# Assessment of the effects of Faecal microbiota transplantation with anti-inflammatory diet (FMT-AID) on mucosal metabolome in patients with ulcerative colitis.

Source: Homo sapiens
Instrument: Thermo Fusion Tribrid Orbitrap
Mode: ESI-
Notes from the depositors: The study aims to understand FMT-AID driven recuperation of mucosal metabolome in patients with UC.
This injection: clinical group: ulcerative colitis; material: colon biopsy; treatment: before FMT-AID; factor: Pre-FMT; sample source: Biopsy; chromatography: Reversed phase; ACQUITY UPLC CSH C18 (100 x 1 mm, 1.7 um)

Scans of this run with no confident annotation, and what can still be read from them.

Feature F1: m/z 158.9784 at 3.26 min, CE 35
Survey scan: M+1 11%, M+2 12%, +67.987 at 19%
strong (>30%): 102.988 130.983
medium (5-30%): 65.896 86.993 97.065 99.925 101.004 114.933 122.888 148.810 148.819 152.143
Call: Probably not a sample metabolite as such: magnesium adduct ion, MgC3H3O6-. A better scan would help confirm this.

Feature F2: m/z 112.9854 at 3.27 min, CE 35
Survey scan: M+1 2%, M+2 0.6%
strong (>30%): 68.995 [CF3-]
medium (5-30%): 57.074 69.034 74.087 84.990 [CF3O-] 91.928 112.985 [precursor]
Call: Likely formula C2HF3O2 ([M-H]-, ion C2F3O2-). A better scan would help confirm this.
Structure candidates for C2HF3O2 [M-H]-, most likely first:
Trifluoroacetic acid, O=C(O)C(F)(F)F: 37%
2,2-difluoro-2-hydroxyacetyl fluoride, O=C(F)C(O)(F)F: 17%
other: 46%

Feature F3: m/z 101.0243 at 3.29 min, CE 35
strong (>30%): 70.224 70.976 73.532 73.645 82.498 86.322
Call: Best ion formula, uncertain: C4H5O3-. A better scan would help confirm this. Much of the strong signal is not assigned to this ion. The spectrum may be mixed.

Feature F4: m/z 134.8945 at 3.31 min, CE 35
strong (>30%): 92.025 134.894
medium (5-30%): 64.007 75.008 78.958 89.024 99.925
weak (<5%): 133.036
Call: Formula: undetermined. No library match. The spectrum may be mixed.

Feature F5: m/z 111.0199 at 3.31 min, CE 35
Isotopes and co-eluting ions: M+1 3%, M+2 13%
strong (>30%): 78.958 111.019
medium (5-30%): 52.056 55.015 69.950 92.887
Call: Likely inorganic or metal-containing ion.

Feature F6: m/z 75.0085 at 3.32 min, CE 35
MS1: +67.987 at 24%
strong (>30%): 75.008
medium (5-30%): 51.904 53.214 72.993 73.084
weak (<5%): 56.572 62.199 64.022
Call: Best ion formula, uncertain: C2H3O3-.

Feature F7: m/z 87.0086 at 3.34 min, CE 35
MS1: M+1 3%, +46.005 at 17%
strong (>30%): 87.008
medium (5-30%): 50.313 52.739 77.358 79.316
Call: Best ion formula, uncertain: C3H3O3-. This ion alone may not settle the call. Much of the strong signal is not assigned to this ion.

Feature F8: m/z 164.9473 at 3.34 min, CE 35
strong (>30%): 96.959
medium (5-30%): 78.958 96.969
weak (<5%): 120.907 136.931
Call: Likely inorganic or metal-containing ion. The spectrum may be mixed.

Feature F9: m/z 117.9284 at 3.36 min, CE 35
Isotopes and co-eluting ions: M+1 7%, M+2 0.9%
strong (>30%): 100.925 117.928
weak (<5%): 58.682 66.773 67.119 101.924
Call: Likely inorganic or metal-containing ion. A better scan would help confirm this.

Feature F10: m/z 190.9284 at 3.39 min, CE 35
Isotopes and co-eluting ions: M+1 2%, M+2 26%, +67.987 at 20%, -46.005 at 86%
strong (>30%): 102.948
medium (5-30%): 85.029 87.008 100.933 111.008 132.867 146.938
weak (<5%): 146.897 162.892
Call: Likely inorganic or metal-containing ion.

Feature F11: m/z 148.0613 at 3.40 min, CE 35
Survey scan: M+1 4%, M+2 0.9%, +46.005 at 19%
strong (>30%): 70.029 [C3H4NO-] 120.066 [C4H10NO3-]
medium (5-30%): 51.932 148.061 [precursor]
Call: Likely formula C5H11NO4 ([M-H]-, ion C5H10NO4-). A better scan would help confirm this.
Structure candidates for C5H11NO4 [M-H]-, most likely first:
N-[1,3-dihydroxy-2-(hydroxymethyl)propan-2-yl]formamide, O=CNC(CO)(CO)CO: 44%
N-(2,3,4-trihydroxybutyl)formamide, O=CNCC(O)C(O)CO: 4%
N-(1,3,4-trihydroxybutan-2-yl)formamide, O=CNC(CO)C(O)CO: 3%
other: 49%

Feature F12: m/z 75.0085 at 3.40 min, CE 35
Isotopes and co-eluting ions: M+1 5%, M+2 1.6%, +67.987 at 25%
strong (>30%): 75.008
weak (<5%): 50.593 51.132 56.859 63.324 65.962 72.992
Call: The ion is C2H3O3-. A better scan would help confirm this.

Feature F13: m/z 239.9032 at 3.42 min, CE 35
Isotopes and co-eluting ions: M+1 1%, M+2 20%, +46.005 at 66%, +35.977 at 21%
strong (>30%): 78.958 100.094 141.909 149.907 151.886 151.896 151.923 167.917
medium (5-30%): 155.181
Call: Likely inorganic or metal-containing ion.

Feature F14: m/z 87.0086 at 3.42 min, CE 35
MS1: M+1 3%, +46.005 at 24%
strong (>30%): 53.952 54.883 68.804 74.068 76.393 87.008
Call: Best ion formula, uncertain: C3H3O3-. This ion alone may not settle the call. Much of the strong signal is not assigned to this ion.

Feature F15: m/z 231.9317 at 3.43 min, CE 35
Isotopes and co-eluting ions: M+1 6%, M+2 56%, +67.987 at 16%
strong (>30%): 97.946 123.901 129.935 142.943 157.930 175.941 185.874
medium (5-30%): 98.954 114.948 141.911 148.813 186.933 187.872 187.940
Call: Likely inorganic or metal-containing ion.

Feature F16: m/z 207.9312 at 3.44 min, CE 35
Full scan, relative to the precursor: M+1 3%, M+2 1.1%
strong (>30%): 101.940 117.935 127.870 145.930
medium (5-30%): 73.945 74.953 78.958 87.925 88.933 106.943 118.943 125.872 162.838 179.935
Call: Likely inorganic or metal-containing ion.

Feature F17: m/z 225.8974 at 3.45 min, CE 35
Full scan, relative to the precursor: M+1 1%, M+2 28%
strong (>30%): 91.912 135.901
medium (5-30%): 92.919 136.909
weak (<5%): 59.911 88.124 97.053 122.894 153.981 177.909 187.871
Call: Likely inorganic or metal-containing ion.

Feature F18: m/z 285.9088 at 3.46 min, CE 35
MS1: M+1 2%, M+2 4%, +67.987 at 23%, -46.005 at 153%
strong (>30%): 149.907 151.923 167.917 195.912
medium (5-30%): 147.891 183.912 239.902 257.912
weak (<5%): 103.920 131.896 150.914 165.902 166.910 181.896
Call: Likely inorganic or metal-containing ion.

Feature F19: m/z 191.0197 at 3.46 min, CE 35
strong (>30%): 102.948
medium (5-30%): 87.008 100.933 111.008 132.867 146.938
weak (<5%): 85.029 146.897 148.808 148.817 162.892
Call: The ion is C6H7O7-. Much of the strong signal is not assigned to this ion. The spectrum may be mixed.

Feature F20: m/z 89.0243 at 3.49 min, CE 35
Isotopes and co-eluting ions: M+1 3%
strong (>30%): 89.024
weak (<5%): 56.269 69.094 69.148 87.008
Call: The ion is C3H5O3-. A better scan would help confirm this.

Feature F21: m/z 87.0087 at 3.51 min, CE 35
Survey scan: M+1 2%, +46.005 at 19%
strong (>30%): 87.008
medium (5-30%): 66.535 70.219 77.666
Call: Best ion formula, uncertain: C3H3O3-. This ion alone may not settle the call.

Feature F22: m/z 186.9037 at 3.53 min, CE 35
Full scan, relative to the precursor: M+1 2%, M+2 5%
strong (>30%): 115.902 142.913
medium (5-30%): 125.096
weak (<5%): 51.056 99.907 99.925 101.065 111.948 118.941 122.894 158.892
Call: Likely inorganic or metal-containing ion.

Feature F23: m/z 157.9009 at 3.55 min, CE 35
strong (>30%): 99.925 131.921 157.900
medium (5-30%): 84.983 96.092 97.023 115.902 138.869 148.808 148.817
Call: Likely inorganic or metal-containing ion. The spectrum may be mixed.

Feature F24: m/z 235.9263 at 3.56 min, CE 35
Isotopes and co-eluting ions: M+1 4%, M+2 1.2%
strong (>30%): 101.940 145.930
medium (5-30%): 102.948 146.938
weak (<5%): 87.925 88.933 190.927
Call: Likely inorganic or metal-containing ion.

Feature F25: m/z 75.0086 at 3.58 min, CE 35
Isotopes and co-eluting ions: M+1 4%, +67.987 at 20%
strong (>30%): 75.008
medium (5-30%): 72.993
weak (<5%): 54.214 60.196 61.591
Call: The ion is C2H3O3-. A better scan would help confirm this.

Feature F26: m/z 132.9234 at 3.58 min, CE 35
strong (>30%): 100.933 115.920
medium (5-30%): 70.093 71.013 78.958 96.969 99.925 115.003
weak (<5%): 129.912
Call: Likely inorganic or metal-containing ion. The spectrum may be mixed.

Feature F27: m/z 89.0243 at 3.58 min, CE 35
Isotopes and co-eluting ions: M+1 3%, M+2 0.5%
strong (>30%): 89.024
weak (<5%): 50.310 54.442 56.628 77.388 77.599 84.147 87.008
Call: The ion is C3H5O3-. A better scan would help confirm this.

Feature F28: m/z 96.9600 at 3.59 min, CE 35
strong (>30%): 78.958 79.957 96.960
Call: The ion is HO4S-. May be an in-source fragment.

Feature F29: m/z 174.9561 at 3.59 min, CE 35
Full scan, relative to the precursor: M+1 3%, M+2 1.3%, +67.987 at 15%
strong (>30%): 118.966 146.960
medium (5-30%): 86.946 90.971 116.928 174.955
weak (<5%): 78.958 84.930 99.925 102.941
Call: Probably not a sample metabolite as such: calcium adduct ion, CaC3H3O6-.
